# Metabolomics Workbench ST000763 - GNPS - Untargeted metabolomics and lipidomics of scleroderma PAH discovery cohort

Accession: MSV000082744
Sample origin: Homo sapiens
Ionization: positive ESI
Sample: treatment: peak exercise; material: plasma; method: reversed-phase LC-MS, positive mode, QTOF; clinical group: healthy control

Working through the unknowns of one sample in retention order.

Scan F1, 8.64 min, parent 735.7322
(264.268, 182) C18H34N+
(600.606, 100)
(618.616, 999) C41H80NO2+ loss of C6H15NO
(636.627, 327) C41H82NO3+ loss of C6H13N
(735.732, 252) C47H95N2O3+ (precursor)
Interpretation: A weak lead: Cer 47:2;O2, C47H91NO3, [M+NH4]+. Estimated probability 0.69.

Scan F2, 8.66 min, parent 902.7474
(293.211, 191) C18H29O3+
(575.502, 528) C37H67O4+
(603.460, 76) C37H63O6+
(605.476, 591) C37H65O6+
(629.476, 999) C39H65O6+
(631.490, 117) C39H67O6+
(719.626, 53)
(843.618, 355)
(867.709, 125) C55H95O7+ loss of H2O + NH3
(885.716, 250) C55H97O8+ loss of NH3
Interpretation: Tentative composition C55H100NO8+.

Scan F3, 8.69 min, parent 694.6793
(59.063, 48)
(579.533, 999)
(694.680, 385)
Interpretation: Likely inorganic or metal-containing ion. Estimated probability 0.80.

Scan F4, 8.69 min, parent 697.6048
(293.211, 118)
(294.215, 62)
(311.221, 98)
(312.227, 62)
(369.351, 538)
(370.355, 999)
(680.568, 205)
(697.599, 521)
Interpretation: Likely inorganic or metal-containing ion. This scan alone may not settle the call. Estimated probability 0.77.

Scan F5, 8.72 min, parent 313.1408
(65.041, 42)
(91.055, 820) C7H7+
(149.022, 999) C8H5O3+ loss of C11H16O
(205.086, 307) C12H13O3+ loss of C7H8O
(239.071, 48) C15H11O3+ loss of C4H10O
(295.214, 115)
(313.144, 485) C19H21O4+ (precursor)
Interpretation: [M+H]+ of C19H20O4; probably Benzyl butyl phthalate, CCCCOC(=O)c1ccccc1C(=O)OCc1ccccc1 or a near isomer. Class: Benzene and substituted derivatives. Estimated probability 0.80.
Candidates for C19H20O4 [M+H]+, with the chance of each: Benzyl butyl phthalate, CCCCOC(=O)c1ccccc1C(=O)OCc1ccccc1: 0.44; other: 0.56

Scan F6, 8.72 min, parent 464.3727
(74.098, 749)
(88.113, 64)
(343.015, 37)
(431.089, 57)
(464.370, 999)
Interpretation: Tentative composition C28H50NO4+. This scan alone may not settle the call.

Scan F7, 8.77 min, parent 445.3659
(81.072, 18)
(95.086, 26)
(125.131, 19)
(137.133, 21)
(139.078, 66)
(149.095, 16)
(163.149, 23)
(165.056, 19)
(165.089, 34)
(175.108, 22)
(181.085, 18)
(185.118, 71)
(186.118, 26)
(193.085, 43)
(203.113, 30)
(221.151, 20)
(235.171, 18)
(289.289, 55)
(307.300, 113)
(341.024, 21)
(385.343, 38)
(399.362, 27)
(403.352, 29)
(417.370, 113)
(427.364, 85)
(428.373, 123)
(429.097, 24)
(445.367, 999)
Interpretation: Tentative composition C29H49O3+. This scan alone may not settle the call.

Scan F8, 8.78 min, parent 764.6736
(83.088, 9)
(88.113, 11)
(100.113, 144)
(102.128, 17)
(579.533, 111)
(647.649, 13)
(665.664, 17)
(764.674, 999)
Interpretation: Small ions: 102.128 C6H16N+, 100.113 C6H14N+. Formula: undetermined. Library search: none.

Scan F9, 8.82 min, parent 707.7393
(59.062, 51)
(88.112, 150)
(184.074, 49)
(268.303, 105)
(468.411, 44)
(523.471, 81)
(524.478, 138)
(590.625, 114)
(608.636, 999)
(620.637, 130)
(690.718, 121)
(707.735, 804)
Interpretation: Small ions: 88.112 C5H14N+. Tentative formulas, best first: C46H95N2O2+ (40% of fragment height). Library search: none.

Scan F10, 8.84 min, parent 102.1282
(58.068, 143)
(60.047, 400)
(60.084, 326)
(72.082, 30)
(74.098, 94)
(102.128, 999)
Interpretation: Tentative composition C6H16N+.

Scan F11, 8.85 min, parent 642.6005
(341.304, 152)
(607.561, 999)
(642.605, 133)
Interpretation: Ion formula C39H80NO5+; adduct and structure open. This scan alone may not settle the call.

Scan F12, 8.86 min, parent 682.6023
(257.225, 12) C19H29+
(367.335, 61) C27H43+
(381.295, 20)
(383.313, 207)
(385.346, 248)
(409.330, 239) C25H45O4+
(411.346, 46) C25H47O4+
(437.362, 115) C27H49O4+
(439.379, 15) C27H51O4+
(465.392, 32) C29H53O4+
(467.406, 22)
(495.438, 68) C31H59O4+ loss of C10H21NO2
(521.453, 17)
(523.472, 143) C33H63O4+ loss of C8H17NO2
(549.491, 71)
(577.514, 104)
(609.398, 10)
(664.657, 134)
(665.464, 28)
(665.570, 12) C41H77O6+ loss of NH3
(672.624, 20)
(682.597, 999) C41H80NO6+ (precursor)
Interpretation: Ion formula C41H80NO6+; adduct and structure open. Class: Glycerolipids. Estimated probability 0.99.

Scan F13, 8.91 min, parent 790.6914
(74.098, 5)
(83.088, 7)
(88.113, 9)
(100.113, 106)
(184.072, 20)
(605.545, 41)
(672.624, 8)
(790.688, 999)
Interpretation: Small ions: 100.113 C6H14N+, 88.113 C5H14N+. Formula: undetermined. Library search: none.

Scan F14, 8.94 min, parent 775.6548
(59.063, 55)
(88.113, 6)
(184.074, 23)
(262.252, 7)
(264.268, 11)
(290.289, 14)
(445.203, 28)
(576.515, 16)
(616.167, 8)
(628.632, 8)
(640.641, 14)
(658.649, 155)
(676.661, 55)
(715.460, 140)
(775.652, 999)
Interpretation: Tentative composition C47H87N2O6+. This ion alone may not settle the call.

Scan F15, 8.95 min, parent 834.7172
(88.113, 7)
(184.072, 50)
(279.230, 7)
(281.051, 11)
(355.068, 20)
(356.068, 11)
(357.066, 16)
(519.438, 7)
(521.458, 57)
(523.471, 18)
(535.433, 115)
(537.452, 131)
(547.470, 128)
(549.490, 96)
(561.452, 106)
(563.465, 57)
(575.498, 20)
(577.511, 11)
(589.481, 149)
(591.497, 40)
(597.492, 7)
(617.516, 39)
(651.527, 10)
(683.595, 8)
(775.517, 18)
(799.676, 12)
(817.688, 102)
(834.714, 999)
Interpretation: Formula: undetermined. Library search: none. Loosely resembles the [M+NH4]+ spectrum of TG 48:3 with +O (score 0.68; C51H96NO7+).

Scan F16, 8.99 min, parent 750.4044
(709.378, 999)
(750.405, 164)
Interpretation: Tentative formulas, best first: C39H60NO13+ (75% of fragment height). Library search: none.

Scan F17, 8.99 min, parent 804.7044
(88.077, 130)
(88.113, 552)
(100.113, 373)
(102.129, 67)
(113.097, 86) C7H13O+
(184.074, 97)
(413.267, 917) C26H37O4+
(414.270, 888)
(493.423, 999) C31H57O4+
(495.435, 50)
(521.454, 203) C33H61O4+
(545.456, 96) C35H61O4+
(547.475, 118) C35H63O4+
(573.485, 318) C37H65O4+
(575.502, 665) C37H67O4+
(601.521, 201) C39H69O4+
(621.486, 177)
(686.645, 51) C45H84NO3+ loss of C5H10O3
(744.464, 98)
(744.621, 64)
(745.475, 183)
(769.774, 97)
(787.646, 203)
Interpretation: Ion formula C50H94NO6+; adduct and structure open. Class: Glycerolipids. This scan alone may not settle the call. Estimated probability 0.95.

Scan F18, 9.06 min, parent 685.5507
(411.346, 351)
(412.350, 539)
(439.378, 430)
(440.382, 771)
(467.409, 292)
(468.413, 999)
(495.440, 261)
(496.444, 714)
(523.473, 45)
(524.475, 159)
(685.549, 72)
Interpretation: Ion formula C45H74NaO3+; adduct and structure open. This ion alone may not settle the call. Much of the strong signal is not assigned to this ion.

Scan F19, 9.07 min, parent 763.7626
(264.268, 151) C18H34N+
(628.638, 86)
(646.648, 999) C43H84NO2+ loss of C6H15NO
(664.658, 332) C43H86NO3+ loss of C6H13N
(763.760, 313) C49H99N2O3+ (precursor)
Interpretation: C49H99N2O3+; most likely C49H95NO3 as [M+NH4]+. No structure assigned. Estimated probability 0.75.
